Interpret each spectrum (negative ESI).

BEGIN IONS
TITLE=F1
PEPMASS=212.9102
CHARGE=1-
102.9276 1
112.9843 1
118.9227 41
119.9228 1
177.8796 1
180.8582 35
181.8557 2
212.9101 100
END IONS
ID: Reads as inorganic or metal-containing ion. RT 35.5 min. Energy setting: 21.5.

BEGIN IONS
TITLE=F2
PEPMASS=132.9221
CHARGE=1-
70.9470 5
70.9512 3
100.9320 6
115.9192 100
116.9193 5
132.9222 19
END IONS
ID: Reads as inorganic or metal-containing ion. This scan alone may not settle the call. RT 35.5 min. Energy setting: 21.5.

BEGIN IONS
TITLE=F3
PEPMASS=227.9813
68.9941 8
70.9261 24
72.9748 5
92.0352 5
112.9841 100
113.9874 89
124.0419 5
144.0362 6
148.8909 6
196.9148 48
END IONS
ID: Reads as inorganic or metal-containing ion. RT 35.6 min. Energy setting: 21.5.

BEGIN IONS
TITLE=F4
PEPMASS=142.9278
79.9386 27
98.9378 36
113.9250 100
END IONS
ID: Reads as inorganic or metal-containing ion. This scan alone may not settle the call. RT 35.6 min. Energy setting: 21.5.

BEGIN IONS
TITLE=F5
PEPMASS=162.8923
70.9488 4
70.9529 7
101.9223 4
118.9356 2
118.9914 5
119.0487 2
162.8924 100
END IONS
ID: Reads as inorganic or metal-containing ion. RT 35.5 min. Energy setting: 21.5.

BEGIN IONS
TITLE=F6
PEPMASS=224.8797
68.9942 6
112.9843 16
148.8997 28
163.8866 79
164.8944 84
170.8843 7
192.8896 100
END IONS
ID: Reads as inorganic or metal-containing ion. RT 35.5 min. Energy setting: 21.5.

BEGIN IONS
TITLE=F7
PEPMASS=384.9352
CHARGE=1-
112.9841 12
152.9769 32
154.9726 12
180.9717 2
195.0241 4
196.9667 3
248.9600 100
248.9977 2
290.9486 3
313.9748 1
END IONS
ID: Reads as inorganic or metal-containing ion. RT 35.5 min. Energy setting: 21.5.

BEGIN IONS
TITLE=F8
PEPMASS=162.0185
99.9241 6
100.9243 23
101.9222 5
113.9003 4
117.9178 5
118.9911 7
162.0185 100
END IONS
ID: Reads as inorganic or metal-containing ion. The spectrum may be mixed. RT 35.5 min. Energy setting: 21.5.

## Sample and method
Source: Solanum lycopersicum
Mass spectrometer: Thermo Q Exactive Plus Orbitrap
Study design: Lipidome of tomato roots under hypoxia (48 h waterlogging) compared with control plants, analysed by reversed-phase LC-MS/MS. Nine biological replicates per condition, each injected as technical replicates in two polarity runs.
Material: roots
Strain: Moneymaker
Method: C30 reversed phase, negative mode
Extract: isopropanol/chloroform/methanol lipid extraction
Treatment: control (no waterlogging)
Dataset: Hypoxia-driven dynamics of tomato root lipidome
